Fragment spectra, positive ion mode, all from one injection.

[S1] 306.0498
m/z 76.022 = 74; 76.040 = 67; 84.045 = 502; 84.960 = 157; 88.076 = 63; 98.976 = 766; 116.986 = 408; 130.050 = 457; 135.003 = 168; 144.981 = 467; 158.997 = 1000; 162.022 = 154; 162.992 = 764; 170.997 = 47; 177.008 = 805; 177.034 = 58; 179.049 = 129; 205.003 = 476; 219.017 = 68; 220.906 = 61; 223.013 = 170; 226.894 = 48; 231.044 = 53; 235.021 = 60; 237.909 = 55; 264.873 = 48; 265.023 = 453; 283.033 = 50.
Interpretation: Losses from the precursor: C5H7NO3 to 177.008. Fragments with one fitting formula: 130.050 C5H8NO3+, 88.076 C4H10NO+, 84.045 C4H6NO+, 76.040 C2H6NO2+. Candidate ion formulas, none certain: C7H18NO8P2+ (score 0.16, explains 81%). RT 85 s.

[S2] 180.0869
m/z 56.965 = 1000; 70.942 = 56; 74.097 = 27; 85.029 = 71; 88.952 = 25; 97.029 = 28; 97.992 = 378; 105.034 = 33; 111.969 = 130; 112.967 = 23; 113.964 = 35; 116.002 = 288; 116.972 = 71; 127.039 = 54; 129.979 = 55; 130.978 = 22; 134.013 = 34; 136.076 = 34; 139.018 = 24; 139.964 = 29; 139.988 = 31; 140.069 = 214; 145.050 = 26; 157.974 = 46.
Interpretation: Ion formula probably C6H14NO5+. This ion alone may not settle the call. Some main peaks are unassigned, so the spectrum may be mixed. RT 118 s.

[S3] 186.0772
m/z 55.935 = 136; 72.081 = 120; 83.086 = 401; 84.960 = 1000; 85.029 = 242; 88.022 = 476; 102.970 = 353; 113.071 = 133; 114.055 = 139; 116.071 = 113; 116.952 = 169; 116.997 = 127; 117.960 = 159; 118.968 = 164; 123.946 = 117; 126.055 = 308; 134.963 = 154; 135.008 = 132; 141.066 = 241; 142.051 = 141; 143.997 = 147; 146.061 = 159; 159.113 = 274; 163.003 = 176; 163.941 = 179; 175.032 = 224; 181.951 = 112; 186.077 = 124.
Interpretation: Losses from the precursor: C2H4O2 to 126.055. Fragments with one fitting formula: 142.051 C6H8NO3+, 141.066 C6H9N2O2+, 126.055 C6H8NO2+, 116.071 C5H10NO2+, 114.055 C5H8NO2+, 85.029 C4H5O2+, 83.086 C6H11+, 72.081 C4H10N+. RT 134 s.

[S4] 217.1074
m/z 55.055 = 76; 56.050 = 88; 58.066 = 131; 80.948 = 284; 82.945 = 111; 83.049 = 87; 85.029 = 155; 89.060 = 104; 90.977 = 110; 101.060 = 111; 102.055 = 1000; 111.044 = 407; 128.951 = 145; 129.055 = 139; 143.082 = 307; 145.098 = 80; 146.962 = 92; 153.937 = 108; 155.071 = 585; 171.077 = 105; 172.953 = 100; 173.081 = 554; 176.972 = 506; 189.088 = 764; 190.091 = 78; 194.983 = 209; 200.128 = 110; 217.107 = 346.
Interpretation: Ion formula probably C9H14N4NaO+. RT 137 s.

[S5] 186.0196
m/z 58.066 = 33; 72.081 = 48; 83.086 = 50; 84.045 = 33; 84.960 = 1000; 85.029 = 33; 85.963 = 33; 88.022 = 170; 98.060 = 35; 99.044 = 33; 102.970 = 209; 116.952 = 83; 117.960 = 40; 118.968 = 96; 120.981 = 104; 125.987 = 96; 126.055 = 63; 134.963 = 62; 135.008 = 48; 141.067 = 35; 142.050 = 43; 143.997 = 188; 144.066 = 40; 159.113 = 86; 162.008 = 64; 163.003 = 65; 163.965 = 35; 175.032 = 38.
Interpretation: Not annotated. RT 179 s.

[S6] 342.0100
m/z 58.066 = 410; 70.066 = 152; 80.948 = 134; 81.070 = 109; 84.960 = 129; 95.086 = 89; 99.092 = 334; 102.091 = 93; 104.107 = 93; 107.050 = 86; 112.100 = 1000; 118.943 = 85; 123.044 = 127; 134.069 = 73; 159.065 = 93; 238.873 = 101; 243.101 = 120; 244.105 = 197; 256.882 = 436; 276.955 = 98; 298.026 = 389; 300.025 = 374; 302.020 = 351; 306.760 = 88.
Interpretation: Fragments with one fitting formula: 123.044 C7H7O2+, 107.050 C7H7O+, 104.107 C5H14NO+, 99.092 C5H11N2+, 95.086 C7H11+, 81.070 C6H9+, 70.066 C4H8N+, 58.066 C3H8N+. RT 185 s.

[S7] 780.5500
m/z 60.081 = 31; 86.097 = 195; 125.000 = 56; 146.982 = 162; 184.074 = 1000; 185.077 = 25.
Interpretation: Probably PC 36:5, C44H78NO8P, as [M+H]+. (p = 0.82). RT 200 s.
Fragment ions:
- 86.097 = C5H12N+
- 125.000 = C2H6O4P+
- 184.074 = C5H15NO4P+

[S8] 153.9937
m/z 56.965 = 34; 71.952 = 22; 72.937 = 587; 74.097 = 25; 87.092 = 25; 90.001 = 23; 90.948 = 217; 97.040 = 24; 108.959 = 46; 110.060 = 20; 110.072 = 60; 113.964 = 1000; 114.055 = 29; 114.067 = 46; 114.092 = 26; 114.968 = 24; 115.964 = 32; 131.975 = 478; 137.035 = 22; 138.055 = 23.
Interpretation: Reads as inorganic or metal-containing ion. (p = 0.80). RT 213 s.

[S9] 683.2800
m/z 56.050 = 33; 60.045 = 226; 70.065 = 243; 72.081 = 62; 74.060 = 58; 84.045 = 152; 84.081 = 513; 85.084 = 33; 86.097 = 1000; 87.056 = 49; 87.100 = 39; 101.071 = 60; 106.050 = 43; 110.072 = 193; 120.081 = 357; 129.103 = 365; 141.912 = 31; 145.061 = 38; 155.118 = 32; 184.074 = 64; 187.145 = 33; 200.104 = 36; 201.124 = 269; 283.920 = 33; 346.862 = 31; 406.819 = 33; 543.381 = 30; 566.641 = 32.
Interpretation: Fragments with one fitting formula: 129.103 C6H13N2O+, 120.081 C8H10N+, 101.071 C4H9N2O+, 86.097 C5H12N+, 84.081 C5H10N+, 84.045 C4H6NO+, 74.060 C3H8NO+, 72.081 C4H10N+, 70.065 C4H8N+, 60.045 C2H6NO+. RT 248 s.

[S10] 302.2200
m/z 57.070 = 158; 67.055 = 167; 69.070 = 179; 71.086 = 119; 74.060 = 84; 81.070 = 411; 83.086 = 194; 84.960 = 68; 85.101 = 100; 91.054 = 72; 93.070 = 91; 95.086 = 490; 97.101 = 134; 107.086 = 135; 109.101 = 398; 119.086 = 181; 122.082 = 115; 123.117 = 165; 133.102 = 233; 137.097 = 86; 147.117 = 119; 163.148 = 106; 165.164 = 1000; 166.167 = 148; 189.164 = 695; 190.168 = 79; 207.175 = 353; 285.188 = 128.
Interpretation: Fragments with one fitting formula: 165.164 C12H21+, 163.148 C12H19+, 147.117 C11H15+, 137.097 C9H13O+, 133.102 C10H13+, 123.117 C9H15+, 119.086 C9H11+, 109.101 C8H13+, 107.086 C8H11+, 97.101 C7H13+, 95.086 C7H11+, 93.070 C7H9+, 91.054 C7H7+, 85.101 C6H13+, 83.086 C6H11+, 81.070 C6H9+, 74.060 C3H8NO+, 71.086 C5H11+, 69.070 C5H9+, 67.055 C5H7+, 57.070 C4H9+. RT 265 s.

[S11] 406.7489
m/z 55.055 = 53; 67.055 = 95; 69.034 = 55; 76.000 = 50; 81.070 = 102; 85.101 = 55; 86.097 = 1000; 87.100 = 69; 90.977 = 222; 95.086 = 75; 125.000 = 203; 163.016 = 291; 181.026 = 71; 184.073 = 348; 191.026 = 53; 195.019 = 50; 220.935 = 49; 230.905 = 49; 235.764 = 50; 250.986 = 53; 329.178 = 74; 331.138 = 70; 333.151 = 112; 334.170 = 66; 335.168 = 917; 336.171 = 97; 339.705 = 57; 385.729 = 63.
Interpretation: Fragments with one fitting formula: 95.086 C7H11+, 86.097 C5H12N+, 85.101 C6H13+, 81.070 C6H9+, 69.034 C4H5O+, 67.055 C5H7+, 55.055 C4H7+. RT 287 s.

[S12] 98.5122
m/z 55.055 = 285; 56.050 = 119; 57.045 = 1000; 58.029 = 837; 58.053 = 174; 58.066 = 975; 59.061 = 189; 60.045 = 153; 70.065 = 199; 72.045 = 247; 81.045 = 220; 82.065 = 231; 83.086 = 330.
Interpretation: Not annotated. RT 339 s.

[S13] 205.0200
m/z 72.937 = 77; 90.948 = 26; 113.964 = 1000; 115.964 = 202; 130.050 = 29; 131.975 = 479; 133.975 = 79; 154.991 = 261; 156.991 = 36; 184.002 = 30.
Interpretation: Reads as inorganic or metal-containing ion. (p = 0.80). RT 464 s.

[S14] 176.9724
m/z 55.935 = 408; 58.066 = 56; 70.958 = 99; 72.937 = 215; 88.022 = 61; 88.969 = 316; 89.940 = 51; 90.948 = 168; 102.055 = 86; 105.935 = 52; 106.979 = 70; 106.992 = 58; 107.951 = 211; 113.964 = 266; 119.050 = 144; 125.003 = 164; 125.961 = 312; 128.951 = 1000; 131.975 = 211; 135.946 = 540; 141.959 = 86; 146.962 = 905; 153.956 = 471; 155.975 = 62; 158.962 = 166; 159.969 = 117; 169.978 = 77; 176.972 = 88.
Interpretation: Reads as inorganic or metal-containing ion. (p = 0.80). RT 540 s.

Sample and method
Organism: Mus musculus
Instrument: Q Exactive
Preparation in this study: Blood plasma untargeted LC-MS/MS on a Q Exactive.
Run details: material: blood plasma; time: 10 weeks
Dataset: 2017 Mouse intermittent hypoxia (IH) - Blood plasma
Tags: intermittent hypoxia, Blood plasma
